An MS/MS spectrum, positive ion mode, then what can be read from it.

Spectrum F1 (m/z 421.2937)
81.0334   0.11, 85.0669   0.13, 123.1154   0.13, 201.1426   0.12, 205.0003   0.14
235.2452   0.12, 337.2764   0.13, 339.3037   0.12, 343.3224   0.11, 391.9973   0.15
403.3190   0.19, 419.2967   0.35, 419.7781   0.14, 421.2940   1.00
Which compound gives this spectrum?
By mass alone: 81.0334 C5H5O+. Elutes at 538 s.

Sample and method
Source: Mus musculus
Instrument: maXis
Strain: C57Bl/6
Method: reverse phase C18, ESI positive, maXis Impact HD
Treatment: high-fat diet
Health: NASH, obesity, no IgA
Time: 6 months
Genotype: Iga knockout
Antibiotics: none
Extract: ethanol-water (9:1)
Material: feces
Dataset: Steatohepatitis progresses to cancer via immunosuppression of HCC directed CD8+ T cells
